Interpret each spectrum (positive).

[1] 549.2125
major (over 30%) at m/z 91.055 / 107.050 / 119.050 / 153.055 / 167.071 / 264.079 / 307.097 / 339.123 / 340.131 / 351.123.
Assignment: Ion formula probably C31H33O9+. Estimated probability 0.74. CE 27.5.
Peak assignments: 351.123 = C21H19O5+ | 340.131 = C20H20O5+• | 339.123 = C20H19O5+ | 307.097 = C19H15O4+ | 264.079 = C17H12O3+• | 167.071 = C9H11O3+ | 153.055 = C8H9O3+ | 119.050 = C8H7O+ | 107.050 = C7H7O+ | 91.055 = C7H7+

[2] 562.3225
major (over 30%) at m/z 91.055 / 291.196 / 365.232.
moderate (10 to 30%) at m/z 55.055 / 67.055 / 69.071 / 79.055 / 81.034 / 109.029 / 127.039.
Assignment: Ion C27H48NO11+, likely [M+NH4]+ of C27H44O11; structure open. Estimated probability 0.86. CE 27.5.
Peak assignments: 365.232 = C21H33O5+ | 291.196 = C18H27O3+ | 127.039 = C6H7O3+ | 109.029 = C6H5O2+ | 91.055 = C7H7+ | 81.034 = C5H5O+ | 79.055 = C6H7+ | 69.071 = C5H9+ | 67.055 = C5H7+ | 55.055 = C4H7+

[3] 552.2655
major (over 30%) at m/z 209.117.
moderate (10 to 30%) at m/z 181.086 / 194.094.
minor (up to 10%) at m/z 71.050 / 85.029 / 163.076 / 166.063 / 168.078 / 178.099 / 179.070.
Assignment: Ion formula probably C24H42NO13+. Estimated probability 0.87. CE 27.5.
Peak assignments: 209.117 = C12H17O3+ | 194.094 = C11H14O3+• | 181.086 = C10H13O3+ | 179.070 = C10H11O3+

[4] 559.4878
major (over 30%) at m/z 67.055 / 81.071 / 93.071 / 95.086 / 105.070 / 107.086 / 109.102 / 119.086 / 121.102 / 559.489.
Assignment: Candidate ion formulas, none certain: C40H63O+ (86% of fragment height). The first would be C40H62O as [M+H]+. If C40H63O+: fragments: 121.102 C9H13+, 119.086 C9H11+, 109.102 C8H13+, 107.086 C8H11+, 105.070 C8H9+, 95.086 C7H11+, 93.071 C7H9+, 81.071 C6H9+, 67.055 C5H7+. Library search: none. CE 27.5.

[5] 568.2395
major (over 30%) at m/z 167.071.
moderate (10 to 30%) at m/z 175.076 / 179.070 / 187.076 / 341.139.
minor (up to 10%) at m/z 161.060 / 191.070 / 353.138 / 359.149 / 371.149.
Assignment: Tentatively COc1cc(C2Oc3c(OC)cc(C=CCO)cc3C2COC2OC(CO)C(O)C(O)C2O)cc(OC)c1O or a related isomer (C27H34O12, [M+NH4]+). Likely class: 2-arylbenzofuran flavonoids. Estimated probability 0.51. CE 27.5.
Peak assignments: 359.149 = C20H23O6+ | 341.139 = C20H21O5+ | 191.070 = C11H11O3+ | 187.076 = C12H11O2+ | 179.070 = C10H11O3+ | 175.076 = C11H11O2+ | 167.071 = C9H11O3+ | 161.060 = C10H9O2+

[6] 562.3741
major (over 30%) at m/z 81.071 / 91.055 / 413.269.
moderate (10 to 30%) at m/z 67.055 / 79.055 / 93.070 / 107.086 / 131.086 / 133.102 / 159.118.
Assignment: Ion formula probably C32H52NO7+. Estimated probability 0.86. CE 27.5.
Peak assignments: 413.269 = C26H37O4+ | 159.118 = C12H15+ | 133.102 = C10H13+ | 131.086 = C10H11+ | 107.086 = C8H11+ | 93.070 = C7H9+ | 91.055 = C7H7+ | 81.071 = C6H9+ | 79.055 = C6H7+ | 67.055 = C5H7+

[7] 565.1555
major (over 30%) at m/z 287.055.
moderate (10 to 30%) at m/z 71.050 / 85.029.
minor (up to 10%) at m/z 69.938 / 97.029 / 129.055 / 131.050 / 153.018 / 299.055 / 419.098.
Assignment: Tentatively CC1OC(OC2C(Oc3c(-c4ccc(O)cc4)oc4cc(O)cc(O)c4c3=O)OCC(O)C2O)C(O)C(O)C1O or a related isomer (C26H28O14, [M+H]+). Likely class: Flavonoids. Estimated probability 0.52. CE 27.5.
Peak assignments: 287.055 = C15H11O6+ | 153.018 = C7H5O4+ | 131.050 = C9H7O+ | 129.055 = C6H9O3+ | 97.029 = C5H5O2+ | 85.029 = C4H5O2+ | 71.050 = C4H7O+
Ranked candidates for C26H28O14 [M+H]+: CC1OC(OC2C(Oc3c(-c4ccc(O)cc4)oc4cc(O)cc(O)c4c3=O)OCC(O)C2O)C(O)C(O)C1O (0.07) | Artabotryside B, CC1OC(OC2C(Oc3c(-c4ccc(O)cc4)oc4cc(O)cc(O)c4c3=O)OC(CO)C2O)C(O)C(O)C1O (0.04) | something else (0.89)

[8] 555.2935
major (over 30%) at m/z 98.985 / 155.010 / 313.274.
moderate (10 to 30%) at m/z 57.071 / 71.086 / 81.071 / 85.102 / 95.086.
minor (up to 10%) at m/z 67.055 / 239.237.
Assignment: Probably LPI 16:0, C25H49O12P, as [M+H-H2O]+. Estimated probability 0.82. CE 27.5.
Peak assignments: 313.274 = C19H37O3+ | 239.237 = C16H31O+ | 155.010 = C3H8O5P+ | 98.985 = H4O4P+ | 95.086 = C7H11+ | 85.102 = C6H13+ | 81.071 = C6H9+ | 71.086 = C5H11+ | 67.055 = C5H7+ | 57.071 = C4H9+

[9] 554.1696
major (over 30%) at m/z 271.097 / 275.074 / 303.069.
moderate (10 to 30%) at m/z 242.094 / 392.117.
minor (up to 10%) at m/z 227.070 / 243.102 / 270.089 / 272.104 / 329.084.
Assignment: Precursor loses C6H10O5 to 392.117. Candidate ion formulas, none certain: C19H33NNaO16+ (96% of fragment height); C25H32NO11S+ (96% of fragment height). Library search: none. CE 27.5.

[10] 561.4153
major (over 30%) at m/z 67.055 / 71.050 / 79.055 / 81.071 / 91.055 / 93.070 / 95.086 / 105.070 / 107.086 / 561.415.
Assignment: Ion formula probably C34H57O6+. Estimated probability 0.59. CE 27.5.
Peak assignments: 561.415 = C34H57O6+ precursor | 107.086 = C8H11+ | 105.070 = C8H9+ | 95.086 = C7H11+ | 93.070 = C7H9+ | 91.055 = C7H7+ | 81.071 = C6H9+ | 79.055 = C6H7+ | 71.050 = C4H7O+ | 67.055 = C5H7+

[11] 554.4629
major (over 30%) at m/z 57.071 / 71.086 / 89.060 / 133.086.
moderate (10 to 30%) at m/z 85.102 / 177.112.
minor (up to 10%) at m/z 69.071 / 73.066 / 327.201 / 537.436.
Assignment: Tentatively CCCCCCCCCCCCCCCOCCOCCOCCOCCOCCOCCOCCO or a related isomer (C29H60O8, [M+NH4]+). Likely class: Organooxygen compounds. Estimated probability 0.65. CE 27.5.
Peak assignments: 85.102 = C6H13+ | 73.066 = C4H9O+ | 71.086 = C5H11+ | 69.071 = C5H9+ | 57.071 = C4H9+
Ranked candidates for C29H60O8 [M+NH4]+: CCCCCCCCCCCCCCCOCCOCCOCCOCCOCCOCCOCCO (0.65) | something else (0.35)

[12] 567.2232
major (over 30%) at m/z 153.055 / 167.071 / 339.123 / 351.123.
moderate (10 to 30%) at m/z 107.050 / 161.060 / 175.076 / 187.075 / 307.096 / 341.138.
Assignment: Ion formula probably C31H35O10+. Estimated probability 0.77. CE 27.5.
Peak assignments: 351.123 = C21H19O5+ | 339.123 = C20H19O5+ | 187.075 = C12H11O2+ | 175.076 = C11H11O2+ | 167.071 = C9H11O3+ | 161.060 = C10H9O2+ | 153.055 = C8H9O3+ | 107.050 = C7H7O+

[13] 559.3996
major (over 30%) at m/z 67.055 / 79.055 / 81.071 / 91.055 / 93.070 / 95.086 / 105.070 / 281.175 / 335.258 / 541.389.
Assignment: Ion formula probably C34H55O6+. Estimated probability 0.81. CE 27.5.
Peak assignments: 541.389 = C34H53O5+ | 335.258 = C21H35O3+ | 281.175 = C16H25O4+ | 105.070 = C8H9+ | 95.086 = C7H11+ | 93.070 = C7H9+ | 91.055 = C7H7+ | 81.071 = C6H9+ | 79.055 = C6H7+ | 67.055 = C5H7+

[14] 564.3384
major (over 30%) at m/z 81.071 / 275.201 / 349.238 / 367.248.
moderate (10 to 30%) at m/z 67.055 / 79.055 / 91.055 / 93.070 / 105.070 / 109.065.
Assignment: Tentatively the lipid MGMG 18:3;O2 (C27H46O11, [M+NH4]+). Estimated probability 0.51. CE 27.5.
Peak assignments: 367.248 = C21H35O5+ | 275.201 = C18H27O2+ | 109.065 = C7H9O+ | 105.070 = C8H9+ | 93.070 = C7H9+ | 91.055 = C7H7+ | 81.071 = C6H9+ | 79.055 = C6H7+ | 67.055 = C5H7+

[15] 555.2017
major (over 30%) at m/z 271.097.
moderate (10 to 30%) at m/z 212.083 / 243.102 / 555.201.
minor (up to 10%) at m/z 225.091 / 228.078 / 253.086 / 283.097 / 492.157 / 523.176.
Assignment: Ion formula probably C33H31O8+. Estimated probability 0.59. CE 27.5.
Peak assignments: 555.201 = C33H31O8+ precursor | 523.176 = C32H27O7+ | 283.097 = C17H15O4+ | 271.097 = C16H15O4+ | 253.086 = C16H13O3+ | 243.102 = C15H15O3+ | 225.091 = C15H13O2+ | 212.083 = C14H12O2+•
Ranked candidates for C33H30O8 [M+H]+: Sarcandrone B, COc1cc(O)c(C(=O)C=Cc2ccccc2)c(O)c1C1CC(c2ccccc2)Oc2c(OC)c(O)cc(OC)c21 (0.24) | COc1cc(O)c(C2CC(c3ccccc3)Oc3c(OC)c(O)cc(OC)c32)c(O)c1C(=O)C=Cc1ccccc1 (0.16) | something else (0.60)

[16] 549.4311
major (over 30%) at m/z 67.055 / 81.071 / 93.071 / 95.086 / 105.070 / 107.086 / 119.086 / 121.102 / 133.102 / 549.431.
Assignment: Low-mass fragments fit 133.102 C10H13+, 121.102 C9H13+, 119.086 C9H11+, 107.086 C8H11+, 105.070 C8H9+, 95.086 C7H11+, 93.071 C7H9+. No formula scored well. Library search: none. CE 27.5.

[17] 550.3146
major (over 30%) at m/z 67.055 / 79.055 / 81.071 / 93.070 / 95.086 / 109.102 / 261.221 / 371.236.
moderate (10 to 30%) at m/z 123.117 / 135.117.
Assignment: Ion formula probably C26H49NO9P+. Estimated probability 0.57. CE 27.5.
Peak assignments: 371.236 = C20H36O4P+ | 261.221 = C18H29O+ | 135.117 = C10H15+ | 123.117 = C9H15+ | 109.102 = C8H13+ | 95.086 = C7H11+ | 93.070 = C7H9+ | 81.071 = C6H9+ | 79.055 = C6H7+ | 67.055 = C5H7+

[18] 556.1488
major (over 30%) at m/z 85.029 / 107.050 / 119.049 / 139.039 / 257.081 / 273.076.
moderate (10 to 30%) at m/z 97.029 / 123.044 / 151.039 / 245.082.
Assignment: Low-mass fragments fit 139.039 C7H7O3+, 123.044 C7H7O2+, 107.050 C7H7O+, 97.029 C5H5O2+, 85.029 C4H5O2+. No formula scored well. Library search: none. CE 27.5.

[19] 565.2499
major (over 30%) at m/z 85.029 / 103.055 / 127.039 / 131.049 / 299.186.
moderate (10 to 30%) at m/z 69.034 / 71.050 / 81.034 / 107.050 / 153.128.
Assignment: Low-mass fragments fit 153.128 C10H17O+, 127.039 C6H7O3+, 107.050 C7H7O+, 103.055 C8H7+, 85.029 C4H5O2+. No formula scored well. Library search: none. CE 27.5.

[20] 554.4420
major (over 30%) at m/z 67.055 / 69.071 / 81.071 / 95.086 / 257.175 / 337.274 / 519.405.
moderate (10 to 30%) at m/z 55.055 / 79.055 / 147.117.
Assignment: Ion formula probably C32H60NO6+. CE 27.5.
Peak assignments: 519.405 = C32H55O5+ | 337.274 = C21H37O3+ | 257.175 = C14H25O4+ | 147.117 = C11H15+ | 95.086 = C7H11+ | 81.071 = C6H9+ | 79.055 = C6H7+ | 69.071 = C5H9+ | 67.055 = C5H7+ | 55.055 = C4H7+

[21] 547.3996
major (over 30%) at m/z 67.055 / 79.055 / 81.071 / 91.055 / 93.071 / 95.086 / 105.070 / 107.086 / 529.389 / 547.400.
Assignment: Ion formula probably C33H55O6+. Estimated probability 0.81. CE 27.5.
Peak assignments: 547.400 = C33H55O6+ precursor | 529.389 = C33H53O5+ | 107.086 = C8H11+ | 105.070 = C8H9+ | 95.086 = C7H11+ | 93.071 = C7H9+ | 91.055 = C7H7+ | 81.071 = C6H9+ | 79.055 = C6H7+ | 67.055 = C5H7+

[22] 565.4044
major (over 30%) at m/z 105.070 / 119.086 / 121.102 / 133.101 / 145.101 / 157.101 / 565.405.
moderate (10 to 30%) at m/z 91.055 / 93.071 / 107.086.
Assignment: Tentatively CC(C#CC1=C(C)CC(O)CC1(C)C)=CC=CC(C)=CC=CC=C(C)C=CC=C(C)C#CC1C(C)=CC(O)CC1(C)C or a related isomer (C40H52O2, [M+H]+). Likely class: Prenol lipids. Estimated probability 0.51. CE 27.5.
Peak assignments: 565.405 = C40H53O2+ precursor | 157.101 = C12H13+ | 145.101 = C11H13+ | 133.101 = C10H13+ | 121.102 = C9H13+ | 119.086 = C9H11+ | 107.086 = C8H11+ | 105.070 = C8H9+ | 93.071 = C7H9+ | 91.055 = C7H7+
Ranked candidates: violaxanthin, CC(C=CC=C(C)C=CC12OC1(C)CC(O)CC2(C)C)=CC=CC=C(C)C=CC=C(C)C=CC12OC1(C)CC(O)CC2(C)C as [M+H-2H2O]+ (0.05) | CC(C#CC1=C(C)CC(O)CC1(C)C)=CC=CC(C)=CC=CC=C(C)C=CC=C(C)C#CC1C(C)=CC(O)CC1(C)C as [M+H]+ (0.05) | something else (0.90)

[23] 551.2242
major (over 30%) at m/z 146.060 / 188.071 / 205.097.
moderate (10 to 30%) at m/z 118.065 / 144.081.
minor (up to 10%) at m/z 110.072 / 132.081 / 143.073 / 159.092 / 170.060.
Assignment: Candidate ion formulas, none certain: C26H35N2O11+ (93% of fragment height). If C26H35N2O11+: assigned ions: 205.097 C11H13N2O2+, 188.071 C11H10NO2+, 170.060 C11H8NO+, 159.092 C10H11N2+, 146.060 C9H8NO+, 144.081 C10H10N+, 132.081 C9H10N+, 118.065 C8H8N+. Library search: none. CE 27.5.

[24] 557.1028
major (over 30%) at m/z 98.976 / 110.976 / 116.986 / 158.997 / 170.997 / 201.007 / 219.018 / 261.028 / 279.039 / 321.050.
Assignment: No formula scored well. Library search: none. CE 27.5.

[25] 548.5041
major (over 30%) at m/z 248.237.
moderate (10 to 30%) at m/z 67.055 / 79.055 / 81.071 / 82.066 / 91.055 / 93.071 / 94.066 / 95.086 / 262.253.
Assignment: Tentatively the lipid Cer 35:3;O2 (C35H65NO3, [M+H]+). Estimated probability 0.56. CE 27.5.
Peak assignments: 262.253 = C18H32N+ | 248.237 = C17H30N+ | 95.086 = C7H11+ | 94.066 = C6H8N+ | 93.071 = C7H9+ | 91.055 = C7H7+ | 82.066 = C5H8N+ | 81.071 = C6H9+ | 79.055 = C6H7+ | 67.055 = C5H7+

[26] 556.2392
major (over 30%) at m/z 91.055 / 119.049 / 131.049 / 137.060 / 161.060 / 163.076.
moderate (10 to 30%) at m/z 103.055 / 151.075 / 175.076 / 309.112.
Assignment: Tentatively COc1cc(C(OC2OC(CO)C(O)C(O)C2O)C(CO)Oc2ccc(C=CCO)cc2OC)ccc1O or a related isomer (C26H34O12, [M+NH4]+). Estimated probability 0.52. CE 27.5.
Peak assignments: 175.076 = C11H11O2+ | 163.076 = C10H11O2+ | 161.060 = C10H9O2+ | 151.075 = C9H11O2+ | 137.060 = C8H9O2+ | 131.049 = C9H7O+ | 119.049 = C8H7O+ | 103.055 = C8H7+ | 91.055 = C7H7+
Ranked candidates for C26H34O12 [M+NH4]+: Citrusin A, COc1cc(C=CCO)ccc1OC(CO)C(O)c1ccc(OC2OC(CO)C(O)C(O)C2O)c(OC)c1 (0.30) | COc1ccc(C(OC2OC(CO)C(O)C(O)C2O)C(CO)Oc2ccc(C=CCO)cc2OC)cc1O (0.13) | COc1cc(C(OC2OC(CO)C(O)C(O)C2O)C(CO)Oc2ccc(C=CCO)cc2OC)ccc1O (0.11) | COc1cc(C(O)C(CO)Oc2ccc(C=CCOC3OC(CO)C(O)C(O)C3O)cc2OC)ccc1O (0.07) | COc1cc(C(O)C(COC2OC(CO)C(O)C(O)C2O)Oc2ccc(C=CCO)cc2OC)ccc1O (0.07) | something else (0.32)

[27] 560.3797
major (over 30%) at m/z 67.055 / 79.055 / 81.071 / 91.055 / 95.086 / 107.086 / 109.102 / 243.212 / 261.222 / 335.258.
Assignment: Low-mass fragments fit 109.102 C8H13+, 107.086 C8H11+, 95.086 C7H11+, 91.055 C7H7+, 81.071 C6H9+, 79.055 C6H7+. Commonly read as 91.055 (benzyl or tropylium), though other structures fit. No formula scored well. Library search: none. CE 27.5.

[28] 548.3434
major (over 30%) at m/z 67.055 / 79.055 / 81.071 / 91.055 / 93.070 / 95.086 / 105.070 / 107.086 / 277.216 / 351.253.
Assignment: Tentatively the lipid MGMG 18:3;O (C27H46O10, [M+NH4]+). Estimated probability 0.55. CE 27.5.
Peak assignments: 351.253 = C21H35O4+ | 107.086 = C8H11+ | 105.070 = C8H9+ | 95.086 = C7H11+ | 93.070 = C7H9+ | 91.055 = C7H7+ | 81.071 = C6H9+ | 79.055 = C6H7+ | 67.055 = C5H7+

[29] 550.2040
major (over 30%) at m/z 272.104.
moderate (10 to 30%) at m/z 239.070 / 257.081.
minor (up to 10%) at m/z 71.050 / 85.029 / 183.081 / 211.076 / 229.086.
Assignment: Low-mass fragments fit 85.029 C4H5O2+. Candidate ion formulas, none certain: C25H32N3O11+ (87% of fragment height). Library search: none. CE 27.5.

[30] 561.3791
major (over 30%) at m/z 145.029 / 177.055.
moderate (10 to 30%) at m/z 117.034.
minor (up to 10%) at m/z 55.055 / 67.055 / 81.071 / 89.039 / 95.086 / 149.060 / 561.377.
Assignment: [M+H]+ of C33H52O7; best candidate, uncertain: COc1cc(C=CC(=O)OCC2COC(=O)CCCCCCCCCCCCCCCCCCCO2)ccc1O. Estimated probability 0.70. CE 27.5.
Peak assignments: 561.377 = C33H53O7+ precursor | 177.055 = C10H9O3+ | 149.060 = C9H9O2+ | 145.029 = C9H5O2+ | 117.034 = C8H5O+ | 89.039 = C7H5+
Ranked candidates for C33H52O7 [M+H]+: COc1cc(C=CC(=O)OCC2COC(=O)CCCCCCCCCCCCCCCCCCCO2)ccc1O (0.70) | something else (0.30)

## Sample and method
Source given for the study: Arundina graminifolia
Instrument: Q Exactive
Data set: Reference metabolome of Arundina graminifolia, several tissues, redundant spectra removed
